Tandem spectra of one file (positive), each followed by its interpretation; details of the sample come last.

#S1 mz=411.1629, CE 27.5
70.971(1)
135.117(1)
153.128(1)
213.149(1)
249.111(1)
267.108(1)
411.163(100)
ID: Ion formula probably C18H28NaO9+. Confidence 0.51.
Peaks:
135.117 C10H15+
153.128 C10H17O+
213.149 C12H21O3+
249.111 C12H18NaO4+
267.108 C10H19O8+
411.163 C18H28NaO9+ precursor
Candidates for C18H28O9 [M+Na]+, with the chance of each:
12:4+3O fatty acyl hexoside, O=C(O)CC1CCC(=O)C1CC=CCCOC1OC(CO)C(O)C(O)C1O (0.12)
not listed (0.88)

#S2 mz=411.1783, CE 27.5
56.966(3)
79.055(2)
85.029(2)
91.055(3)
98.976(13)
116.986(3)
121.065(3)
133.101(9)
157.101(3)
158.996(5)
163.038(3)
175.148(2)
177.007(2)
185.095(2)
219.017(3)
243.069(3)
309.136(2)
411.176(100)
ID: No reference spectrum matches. No formula scored well. Low-mass fragments fit 157.101 C12H13+, 133.101 C10H13+, 121.065 C8H9O+, 91.055 C7H7+, 85.029 C4H5O2+, 79.055 C6H7+. Commonly read as 91.055 (benzyl or tropylium), though other structures fit.

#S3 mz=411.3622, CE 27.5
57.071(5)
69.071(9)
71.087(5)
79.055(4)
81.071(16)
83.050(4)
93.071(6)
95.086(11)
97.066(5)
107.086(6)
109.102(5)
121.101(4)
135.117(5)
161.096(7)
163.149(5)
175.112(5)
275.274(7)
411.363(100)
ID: Ion C29H47O+, likely [M+H]+ of C29H46O; structure open. Likely class: Steroids and steroid derivatives. Confidence 0.70.
Peaks:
57.071 C4H9+
69.071 C5H9+
71.087 C5H11+
79.055 C6H7+
81.071 C6H9+
83.050 C5H7O+
93.071 C7H9+
95.086 C7H11+
97.066 C6H9O+
107.086 C8H11+
109.102 C8H13+
121.101 C9H13+
135.117 C10H15+
161.096 C11H13O+
163.149 C12H19+
175.112 C12H15O+
275.274 C20H35+
411.363 C29H47O+ precursor
Candidates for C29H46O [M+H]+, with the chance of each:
Stigmasta-4,6-dien-3-one, CCC(CCC(C)C1CCC2C3C=CC4=CC(=O)CCC4(C)C3CCC12C)C(C)C (0.28)
Stigmasta-3,5-dien-7-one, CCC(CCC(C)C1CCC2C3C(=O)C=C4C=CCCC4(C)C3CCC12C)C(C)C (0.08)
2,4-Methylene cholesterol, C=C1CC2(C)C(=CCC3C2CCC2(C)C(C(C)CCCC(C)C)CCC32)C(=C)C1O (0.03)
not listed (0.61)

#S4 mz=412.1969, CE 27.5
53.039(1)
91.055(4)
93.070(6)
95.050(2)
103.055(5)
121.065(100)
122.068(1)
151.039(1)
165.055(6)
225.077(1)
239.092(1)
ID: Ion formula probably C20H30NO8+. Confidence 0.51.
Peaks:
93.070 C7H9+
103.055 C8H7+
121.065 C8H9O+
165.055 C9H9O3+

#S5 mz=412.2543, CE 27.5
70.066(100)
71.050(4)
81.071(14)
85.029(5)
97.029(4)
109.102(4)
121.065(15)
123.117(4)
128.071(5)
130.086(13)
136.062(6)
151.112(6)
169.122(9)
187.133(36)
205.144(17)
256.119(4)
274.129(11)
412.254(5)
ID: Ion formula probably C18H38NO9+. The call may need more than this one scan. Confidence 0.51.
Peaks:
71.050 C4H7O+
81.071 C6H9+
85.029 C4H5O2+
121.065 C8H9O+
123.117 C9H15+
151.112 C10H15O+
169.122 C10H17O2+
187.133 C10H19O3+
205.144 C10H21O4+
412.254 C18H38NO9+ precursor

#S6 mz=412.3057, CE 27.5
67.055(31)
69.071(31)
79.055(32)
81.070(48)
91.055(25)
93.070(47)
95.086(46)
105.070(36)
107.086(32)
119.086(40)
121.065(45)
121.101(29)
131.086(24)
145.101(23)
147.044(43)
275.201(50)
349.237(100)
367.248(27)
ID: Ion formula probably C23H42NO5+. Confidence 0.86.
Peaks:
67.055 C5H7+
69.071 C5H9+
79.055 C6H7+
81.070 C6H9+
91.055 C7H7+
93.070 C7H9+
95.086 C7H11+
105.070 C8H9+
107.086 C8H11+
119.086 C9H11+
121.065 C8H9O+
121.101 C9H13+
131.086 C10H11+
145.101 C11H13+
147.044 C9H7O2+
367.248 C21H35O5+ loss of C2H7N
Candidates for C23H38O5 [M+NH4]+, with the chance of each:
Gemeprost, CCCCC(C)(C)C(O)C=CC1C(O)CC(=O)C1CCCCC=CC(=O)OC (0.25)
not listed (0.75)

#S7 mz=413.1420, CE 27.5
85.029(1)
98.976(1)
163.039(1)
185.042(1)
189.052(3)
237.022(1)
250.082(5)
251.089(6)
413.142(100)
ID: Tentatively COc1cc(CC(O)CO)cc(OC)c1OC1OC(CO)C(O)C(O)C1O or a related isomer (C17H26O10, [M+Na]+). Confidence 0.62.
Peaks:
85.029 C4H5O2+
163.039 C9H7O3+
185.042 C6H10NaO5+
189.052 C9H10NaO3+
237.022 C5H10NaO9+
250.082 C11H15NaO5+•
251.089 C11H16NaO5+
413.142 C17H26NaO10+ precursor
Candidates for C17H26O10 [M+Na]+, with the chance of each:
COc1cc(CC(O)CO)cc(OC)c1OC1OC(CO)C(O)C(O)C1O (0.62)
not listed (0.38)

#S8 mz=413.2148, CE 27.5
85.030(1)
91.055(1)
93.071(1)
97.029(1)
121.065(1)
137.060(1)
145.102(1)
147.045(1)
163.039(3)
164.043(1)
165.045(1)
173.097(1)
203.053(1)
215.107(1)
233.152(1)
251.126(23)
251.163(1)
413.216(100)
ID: Ion formula probably C19H34NaO8+. Confidence 0.72.
Peaks:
121.065 C8H9O+
163.039 C9H7O3+
203.053 C6H12NaO6+
233.152 C13H22NaO2+
251.126 C12H20NaO4+
251.163 C13H24NaO3+
413.216 C19H34NaO8+ precursor

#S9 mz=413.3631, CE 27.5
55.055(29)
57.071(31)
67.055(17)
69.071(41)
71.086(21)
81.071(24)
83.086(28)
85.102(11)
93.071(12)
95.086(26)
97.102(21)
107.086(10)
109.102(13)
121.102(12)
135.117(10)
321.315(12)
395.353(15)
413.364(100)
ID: Ion formula C25H49O4+; adduct and structure open. Confidence 1.00.
Peaks:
55.055 C4H7+
57.071 C4H9+
67.055 C5H7+
69.071 C5H9+
71.086 C5H11+
81.071 C6H9+
83.086 C6H11+
85.102 C6H13+
93.071 C7H9+
95.086 C7H11+
97.102 C7H13+
107.086 C8H11+
109.102 C8H13+
121.102 C9H13+
135.117 C10H15+
321.315 C22H41O+ loss of C3H8O3
395.353 C25H47O3+ loss of H2O
413.364 C25H49O4+ precursor

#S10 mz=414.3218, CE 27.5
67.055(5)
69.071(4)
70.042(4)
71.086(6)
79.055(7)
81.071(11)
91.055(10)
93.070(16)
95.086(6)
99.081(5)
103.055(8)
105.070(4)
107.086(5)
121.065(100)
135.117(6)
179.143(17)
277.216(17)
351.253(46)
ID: Ion formula probably C23H44NO5+. Confidence 0.86.
Peaks:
67.055 C5H7+
71.086 C5H11+
79.055 C6H7+
81.071 C6H9+
91.055 C7H7+
93.070 C7H9+
95.086 C7H11+
99.081 C6H11O+
103.055 C8H7+
107.086 C8H11+
121.065 C8H9O+
135.117 C10H15+
179.143 C12H19O+
351.253 C21H35O4+ loss of C2H9NO
Candidates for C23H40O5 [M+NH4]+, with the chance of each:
Pimilprost, CCCCC(C)CC(O)C=CC1C(O)CC2CC(CCOCC(=O)OC)CC21 (0.24)
not listed (0.76)

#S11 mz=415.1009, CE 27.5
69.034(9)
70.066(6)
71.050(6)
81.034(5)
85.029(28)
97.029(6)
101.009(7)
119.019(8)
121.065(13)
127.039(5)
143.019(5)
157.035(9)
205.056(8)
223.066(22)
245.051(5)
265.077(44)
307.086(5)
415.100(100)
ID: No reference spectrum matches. No formula scored well. Low-mass fragments fit 121.065 C8H9O+, 97.029 C5H5O2+, 85.029 C4H5O2+, 81.034 C5H5O+, 71.050 C4H7O+, 69.034 C4H5O+.

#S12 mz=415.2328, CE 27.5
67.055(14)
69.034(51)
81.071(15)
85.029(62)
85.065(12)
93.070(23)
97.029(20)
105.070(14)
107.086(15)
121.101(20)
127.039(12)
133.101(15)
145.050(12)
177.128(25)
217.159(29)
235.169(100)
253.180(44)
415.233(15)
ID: Ion C21H35O8+, likely [M+H]+ of C21H34O8; structure open. Confidence 0.75.
Peaks:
67.055 C5H7+
69.034 C4H5O+
81.071 C6H9+
85.029 C4H5O2+
85.065 C5H9O+
93.070 C7H9+
97.029 C5H5O2+
105.070 C8H9+
107.086 C8H11+
121.101 C9H13+
127.039 C6H7O3+
133.101 C10H13+
145.050 C6H9O4+
177.128 C12H17O+
217.159 C15H21O+
235.169 C15H23O2+
253.180 C15H25O3+
415.233 C21H35O8+ precursor

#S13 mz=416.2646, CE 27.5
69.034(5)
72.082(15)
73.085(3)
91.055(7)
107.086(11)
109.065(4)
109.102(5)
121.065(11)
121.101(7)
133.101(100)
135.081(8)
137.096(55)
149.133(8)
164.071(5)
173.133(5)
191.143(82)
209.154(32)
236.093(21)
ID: Ion C21H38NO7+, likely [M+NH4]+ of C21H34O7; structure open. Confidence 0.71.
Peaks:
69.034 C4H5O+
91.055 C7H7+
107.086 C8H11+
109.102 C8H13+
121.065 C8H9O+
121.101 C9H13+
133.101 C10H13+
135.081 C9H11O+
137.096 C9H13O+
149.133 C11H17+
164.071 C9H10NO2+
173.133 C13H17+
191.143 C13H19O+
209.154 C13H21O2+

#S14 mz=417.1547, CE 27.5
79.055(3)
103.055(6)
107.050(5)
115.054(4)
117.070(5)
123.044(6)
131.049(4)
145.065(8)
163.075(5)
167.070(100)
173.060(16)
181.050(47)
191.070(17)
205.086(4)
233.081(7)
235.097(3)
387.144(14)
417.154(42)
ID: [M+H-H2O]+ of C22H26O9; best candidate, uncertain: Ciwujiatone, COc1cc(C(=O)C2COC(c3cc(OC)c(O)c(OC)c3)C2CO)cc(OC)c1O. Likely class: Furanoid lignans. Confidence 0.57.
Peaks:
103.055 C8H7+
107.050 C7H7O+
117.070 C9H9+
123.044 C7H7O2+
131.049 C9H7O+
145.065 C10H9O+
163.075 C10H11O2+
167.070 C9H11O3+
173.060 C11H9O2+
181.050 C9H9O4+
191.070 C11H11O3+
233.081 C13H13O4+
387.144 C21H23O7+ loss of CH2O
417.154 C22H25O8+ precursor
Candidates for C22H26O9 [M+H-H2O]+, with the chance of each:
Ciwujiatone, COc1cc(C(=O)C2COC(c3cc(OC)c(O)c(OC)c3)C2CO)cc(OC)c1O (0.57)
COc1cc(C2OCC3C2COC3(O)c2cc(OC)c(O)c(OC)c2)cc(OC)c1O (in silico) (0.03)
not listed (0.40)

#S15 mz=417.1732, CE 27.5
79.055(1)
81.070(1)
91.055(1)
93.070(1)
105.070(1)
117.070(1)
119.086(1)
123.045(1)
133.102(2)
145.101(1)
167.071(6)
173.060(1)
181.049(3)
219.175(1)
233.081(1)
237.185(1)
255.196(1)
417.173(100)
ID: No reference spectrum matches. Ranked ion formulas (unconfirmed): C23H29O5S+, score 0.77; C17H30NaO10+, score 0.18. Under C23H29O5S+: assigned ions: 237.185 C15H25O2+, 233.081 C13H13O4+, 219.175 C15H23O+, 181.049 C9H9O4+, 173.060 C11H9O2+, 167.071 C9H11O3+, 145.101 C11H13+, 133.102 C10H13+, 123.045 C7H7O2+, 119.086 C9H11+, 117.070 C9H9+, 105.070 C8H9+, 93.070 C7H9+, 91.055 C7H7+, 81.070 C6H9+, 79.055 C6H7+.

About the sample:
Study organism: Osmanthus fragrans
Mass spectrometer: Q Exactive
Project: Reference metabolome of Osmanthus fragrans, several tissues, redundant spectra removed
